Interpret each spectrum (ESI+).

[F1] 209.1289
{149.0601=100 C9H9O2+ loss of C2H8N2|73.0651=81 C4H9O+|105.0337=58 C7H5O+|70.0655=55 C4H8N+|194.1181=42|86.0967=39 C5H12N+|193.0976=31 C10H13N2O2+ loss of CH4|178.1343=30|151.1120=29 C10H15O+ loss of CH2N2O|166.1225=28 C10H16NO+ loss of HNCO|183.1501=27|94.0653=26 C6H8N+|152.1072=24 C9H14NO+ loss of C2H3NO|139.0870=23 C7H11N2O+ loss of C4H6O|166.0867=22 C9H12NO2+ loss of C2H5N|72.0811=22 C4H10N+|84.0812=21 C5H10N+|165.1027=20 C9H13N2O+ loss of C2H4O}
-> Best ion formula, uncertain: C11H17N2O2+. This scan alone may not settle the call. RT = 2.4 min

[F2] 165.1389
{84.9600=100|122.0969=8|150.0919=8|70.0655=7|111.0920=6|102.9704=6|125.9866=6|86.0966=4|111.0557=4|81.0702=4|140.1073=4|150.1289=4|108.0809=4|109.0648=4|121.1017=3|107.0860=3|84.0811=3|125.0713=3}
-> Best ion formula, uncertain: C10H17N2+. This scan alone may not settle the call. Much of the strong signal is not assigned to this ion. RT = 2.4 min

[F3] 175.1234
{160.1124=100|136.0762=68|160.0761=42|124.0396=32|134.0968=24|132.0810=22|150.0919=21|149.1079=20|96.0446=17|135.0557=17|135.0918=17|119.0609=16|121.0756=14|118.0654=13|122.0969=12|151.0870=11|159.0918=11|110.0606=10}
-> Best ion formula, uncertain: C11H15N2+. RT = 2.3 min

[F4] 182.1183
{113.9641=100|182.1174=94 C10H16NO2+ precursor|123.0807=56 C8H11O+ loss of C2H5NO|164.1076=51 C10H14NO+ loss of H2O|70.0656=37 C4H8N+|136.0760=35 C8H10NO+ loss of C2H6O|141.9589=30|86.0967=27 C5H12N+ loss of C5H4O2|137.0963=21 C9H13O+ loss of CH3NO|124.0759=17 C7H10NO+ loss of C3H6O|121.1015=15 C9H13+ loss of CH3NO2|131.9747=15|165.0912=15 C10H13O2+ loss of NH3|98.0601=14 C5H8NO+ loss of C5H8O|95.0854=14 C7H11+ loss of C3H5NO2|150.0918=13 C9H12NO+ loss of CH4O|159.9696=12|140.1074=10 C8H14NO+ loss of C2H2O}
-> C10H16NO2+; most likely C10H15NO2 as [M+H]+. No structure assigned. RT = 2.4 min

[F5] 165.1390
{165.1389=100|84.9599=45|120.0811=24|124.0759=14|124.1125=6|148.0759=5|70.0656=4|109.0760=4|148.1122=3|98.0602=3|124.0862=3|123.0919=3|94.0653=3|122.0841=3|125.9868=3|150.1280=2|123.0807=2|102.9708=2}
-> Best ion formula, uncertain: C10H17N2+. This scan alone may not settle the call. RT = 2.3 min

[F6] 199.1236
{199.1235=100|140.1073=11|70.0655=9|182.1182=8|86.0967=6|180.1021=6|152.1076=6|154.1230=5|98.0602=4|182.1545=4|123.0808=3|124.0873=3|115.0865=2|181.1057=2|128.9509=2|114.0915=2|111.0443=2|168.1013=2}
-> Best ion formula, uncertain: C13H15N2+. This ion alone may not settle the call. RT = 2.4 min

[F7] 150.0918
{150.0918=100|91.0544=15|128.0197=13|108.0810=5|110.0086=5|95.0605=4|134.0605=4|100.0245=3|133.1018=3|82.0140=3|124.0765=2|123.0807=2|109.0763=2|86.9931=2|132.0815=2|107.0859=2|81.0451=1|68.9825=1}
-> Best ion formula, uncertain: C9H12NO+. RT = 2.4 min

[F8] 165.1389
{165.1390=100 C10H17N2+ precursor|122.0968=9 C8H12N+ loss of C2H5N|134.0606=7|120.0810=7 C8H10N+ loss of C2H7N|148.0761=7|106.0655=6 C7H8N+ loss of C3H9N|137.1078=3 C8H13N2+ loss of C2H4|70.0655=2 C4H8N+ loss of C6H9N|139.0868=2|123.0808=2|109.0764=2 C6H9N2+ loss of C4H8|148.1122=1 C10H14N+ loss of NH3|82.0652=1 C5H8N+ loss of C5H9N|138.0918=1|141.0308=1|108.0446=1|82.8929=1}
-> Best ion formula, uncertain: C10H17N2+. RT = 2.4 min.
Candidates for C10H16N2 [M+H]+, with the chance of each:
  0.11 C1=C(C2=NCCCC2)CCCN1
  0.89 none of these

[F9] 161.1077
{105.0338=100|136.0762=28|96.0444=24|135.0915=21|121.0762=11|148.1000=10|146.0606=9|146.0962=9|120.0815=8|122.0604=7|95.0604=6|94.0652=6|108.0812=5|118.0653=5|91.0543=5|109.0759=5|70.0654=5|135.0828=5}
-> Ion formula C10H13N2+; adduct and structure open. This ion alone may not settle the call. Much of the strong signal is not assigned to this ion. RT = 2.4 min

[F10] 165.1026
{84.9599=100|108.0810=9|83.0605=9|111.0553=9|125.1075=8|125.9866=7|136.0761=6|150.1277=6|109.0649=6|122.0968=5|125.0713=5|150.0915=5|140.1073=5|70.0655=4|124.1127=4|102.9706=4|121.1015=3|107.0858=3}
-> Best ion formula, uncertain: C9H13N2O+. This scan alone may not settle the call. Much of the strong signal is not assigned to this ion. RT = 2.4 min

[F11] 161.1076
{161.1076=100 C10H13N2+ precursor|146.0841=2 C9H10N2+•|91.0544=1 C7H7+ loss of C3H6N2|101.9500=1|133.0764=1 C8H9N2+ loss of C2H4|70.0654=1 C4H8N+ loss of C6H5N|68.0499=1 C4H6N+ loss of C6H7N|144.0816=1 C10H10N+ loss of NH3|118.0653=1 C8H8N+ loss of C2H5N|145.1014=1|132.0679=1 C8H8N2+•|77.9523=1|78.9723=1}
-> Best ion formula, uncertain: C10H13N2+. RT = 2.5 min

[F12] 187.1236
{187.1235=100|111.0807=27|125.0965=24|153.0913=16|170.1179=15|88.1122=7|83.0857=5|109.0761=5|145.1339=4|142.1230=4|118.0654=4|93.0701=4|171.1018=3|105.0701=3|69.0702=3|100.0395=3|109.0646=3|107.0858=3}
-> Best ion formula, uncertain: C12H15N2+. The call may need more than this one scan. RT = 2.4 min

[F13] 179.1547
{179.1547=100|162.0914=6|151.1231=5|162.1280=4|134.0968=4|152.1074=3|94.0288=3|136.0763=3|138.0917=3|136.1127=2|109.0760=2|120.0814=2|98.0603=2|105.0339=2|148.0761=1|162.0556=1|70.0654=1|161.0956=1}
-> Best ion formula, uncertain: C11H19N2+. RT = 2.4 min

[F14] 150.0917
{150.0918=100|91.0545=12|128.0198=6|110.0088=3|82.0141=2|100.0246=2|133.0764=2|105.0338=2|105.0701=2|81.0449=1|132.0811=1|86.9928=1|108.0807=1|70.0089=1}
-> Ion formula C9H12NO+; adduct and structure open. RT = 2.4 min

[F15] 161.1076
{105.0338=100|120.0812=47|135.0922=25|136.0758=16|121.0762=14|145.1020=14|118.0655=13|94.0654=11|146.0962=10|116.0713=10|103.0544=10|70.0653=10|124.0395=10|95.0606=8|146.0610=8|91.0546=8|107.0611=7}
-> Best ion formula, uncertain: C10H13N2+. This scan alone may not settle the call. Much of the strong signal is not assigned to this ion. RT = 2.4 min

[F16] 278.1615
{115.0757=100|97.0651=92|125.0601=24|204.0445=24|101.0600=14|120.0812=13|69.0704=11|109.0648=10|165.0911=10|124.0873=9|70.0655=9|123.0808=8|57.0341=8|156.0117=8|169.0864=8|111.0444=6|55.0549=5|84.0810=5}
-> Candidate ion formulas, none certain: C13H20N5O2+ (score 0.31, explains 86%). Low-mass fragments fit 124.0873 C6H10N3+, 120.0812 C8H10N+, 115.0757 C6H11O2+, 101.0600 C5H9O2+, 97.0651 C6H9O+, 70.0655 C4H8N+, 69.0704 C5H9+, 57.0341 C3H5O+, 55.0549 C4H7+. RT = 2.5 min

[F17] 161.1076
{161.1076=100 C10H13N2+ precursor|84.0809=3 C5H10N+ loss of C5H3N|146.0845=2 C9H10N2+•|143.0611=1|101.9499=1|128.0712=1|132.0690=1 C8H8N2+•|133.0761=1 C8H9N2+ loss of C2H4|116.0706=1|134.0604=1|117.1341=1|60.9134=1}
-> C10H13N2+; most likely C10H12N2 as [M+H]+. No structure assigned. RT = 2.4 min.
Candidates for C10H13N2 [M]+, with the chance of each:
  0.10 CCc1c2cccn2cc[n+]1C
  0.06 2-ethyl-1-methylpyrrolo[1,2-a]pyrazin-2-ium, CC[n+]1ccn2cccc2c1C
  0.84 none of these

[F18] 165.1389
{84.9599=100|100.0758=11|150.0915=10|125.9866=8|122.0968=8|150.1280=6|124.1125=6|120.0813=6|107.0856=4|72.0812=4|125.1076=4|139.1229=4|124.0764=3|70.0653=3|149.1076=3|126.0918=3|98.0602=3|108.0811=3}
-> Best ion formula, uncertain: C10H17N2+. This scan alone may not settle the call. Much of the strong signal is not assigned to this ion. RT = 2.3 min

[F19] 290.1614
{169.0863=100 C9H13O3+|127.0760=33 C7H11O2+|101.0601=24 C5H9O2+|86.0603=19|167.1073=18 C10H15O2+|109.0653=17 C7H9O+|139.1120=17 C9H15O+|70.0656=16|227.1285=15 C12H19O4+ loss of CH5NO2|111.0443=11 C6H7O2+|185.1176=10 C10H17O3+|143.0821=7|120.0817=6|157.1222=5 C9H17O2+|237.1114=5|121.1017=5 C9H13+|272.1744=5|123.1168=4 C9H15+}
-> C13H24NO6+; most likely C13H20O6 as [M+NH4]+. No structure assigned. RT = 2.4 min.
Candidates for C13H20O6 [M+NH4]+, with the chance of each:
  0.05 6,8-dioxotridecanedioic acid, O=C(O)CCCCC(=O)CC(=O)CCCCC(=O)O
  0.03 CCC1CC(=O)OC(C)CC(=O)OC(C)CC(=O)O1
  0.03 CC(C)(CC(=O)CC(=O)CC(C)(C)C(=O)O)C(=O)O (in silico)
  0.89 none of these

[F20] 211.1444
{211.1446=100 C11H19N2O2+ precursor|70.0656=51 C4H8N+|149.0600=31|183.1497=16 C10H19N2O+ loss of CO|194.1181=16 C11H16NO2+ loss of NH3|94.0291=14 C5H4NO+|105.0339=13 C7H5O+|138.0553=11 C7H8NO2+ loss of C4H11N|166.1230=11 C10H16NO+ loss of CH3NO|169.1336=10 C9H17N2O+ loss of C2H2O|113.0712=9 C5H9N2O+ loss of C6H10O|86.0965=9 C5H12N+|193.1343=9 C11H17N2O+ loss of H2O|99.0441=8 C5H7O2+|166.0864=8 C9H12NO2+ loss of C2H7N|138.0917=8 C8H12NO+ loss of C3H7NO|193.0979=8|72.0812=6 C4H10N+}
-> Tentatively Cyclo(proline-leucine), CC(C)CC1NC(=O)C2CCCN2C1=O or a related isomer (C11H18N2O2, [M+H]+). RT = 2.3 min.
Candidates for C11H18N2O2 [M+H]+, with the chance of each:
  0.61 Cyclo(proline-leucine), CC(C)CC1NC(=O)C2CCCN2C1=O
  0.39 none of these

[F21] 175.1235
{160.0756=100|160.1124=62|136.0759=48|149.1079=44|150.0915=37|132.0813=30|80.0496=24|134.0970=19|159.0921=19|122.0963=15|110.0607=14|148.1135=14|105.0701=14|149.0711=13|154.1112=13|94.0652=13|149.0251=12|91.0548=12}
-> Ion formula C11H15N2+; adduct and structure open. RT = 2.4 min

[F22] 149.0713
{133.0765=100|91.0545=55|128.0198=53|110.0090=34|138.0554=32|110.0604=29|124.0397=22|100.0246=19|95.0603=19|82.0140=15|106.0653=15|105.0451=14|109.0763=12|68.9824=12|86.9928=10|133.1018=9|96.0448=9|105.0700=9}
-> Best ion formula, uncertain: C8H9N2O+. RT = 2.4 min

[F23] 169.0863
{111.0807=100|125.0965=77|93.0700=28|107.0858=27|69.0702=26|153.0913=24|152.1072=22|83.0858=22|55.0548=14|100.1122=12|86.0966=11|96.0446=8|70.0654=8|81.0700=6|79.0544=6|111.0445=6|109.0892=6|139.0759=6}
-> Mass differences fit CO2 to 125.0965, C3H2O3 to 83.0858. Low-mass fragments fit 139.0759 C8H11O2+, 125.0965 C8H13O+, 111.0807 C7H11O+, 111.0445 C6H7O2+, 107.0858 C8H11+, 96.0446 C5H6NO+, 93.0700 C7H9+, 83.0858 C6H11+, 81.0700 C6H9+, 79.0544 C6H7+, 69.0702 C5H9+, 55.0548 C4H7+. RT = 2.4 min

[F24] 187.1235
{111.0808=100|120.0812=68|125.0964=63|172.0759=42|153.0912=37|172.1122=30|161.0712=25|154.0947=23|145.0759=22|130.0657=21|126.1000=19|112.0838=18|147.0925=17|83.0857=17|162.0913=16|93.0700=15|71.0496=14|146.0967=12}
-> Mass differences fit C3H6 to 145.0759. Low-mass fragments fit 172.1122 C12H14N+, 147.0925 C9H11N2+, 146.0967 C10H12N+, 145.0759 C9H9N2+, 130.0657 C9H8N+, 120.0812 C8H10N+, 93.0700 C7H9+, 83.0857 C6H11+. RT = 2.4 min

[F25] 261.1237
{120.0811=100 C8H10N+|261.1238=40 C14H17N2O3+ precursor|86.0602=33 C4H8NO+|169.0865=14 C9H13O3+ loss of C5H4N2|114.0553=12 C5H8NO2+|101.0599=7 C5H9O2+|233.1286=6 C13H17N2O2+ loss of CO|70.0655=5 C4H8N+|109.0651=5 C7H9O+|170.0693=5|234.1600=4|243.1501=4|123.0809=4|243.1129=3|97.0650=3|131.0498=3|121.0845=3|229.1339=3}
-> Tentatively cyclo(Phe-4-Hyp), O=C1C(Cc2ccccc2)N=C(O)C2CC(O)CN12 or a related isomer (C14H16N2O3, [M+H]+). Class: Carboxylic acids and derivatives. RT = 2.3 min.
Candidates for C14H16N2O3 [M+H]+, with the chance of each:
  0.15 cyclo(Phe-4-Hyp), O=C1C(Cc2ccccc2)N=C(O)C2CC(O)CN12
  0.10 cyclo(-L-Phe-D-6-Hyp), O=C1C(Cc2ccccc2)N=C(O)C2(O)CCCN12
  0.75 none of these

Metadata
Species: Homo sapiens
Acquired on: Q Exactive
Preparation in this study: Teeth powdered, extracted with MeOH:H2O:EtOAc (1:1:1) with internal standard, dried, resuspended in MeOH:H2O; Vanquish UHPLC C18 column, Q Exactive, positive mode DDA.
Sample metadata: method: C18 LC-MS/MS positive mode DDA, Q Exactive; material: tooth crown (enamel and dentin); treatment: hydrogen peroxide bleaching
Project: phase 3 300 human teeth samples
Repository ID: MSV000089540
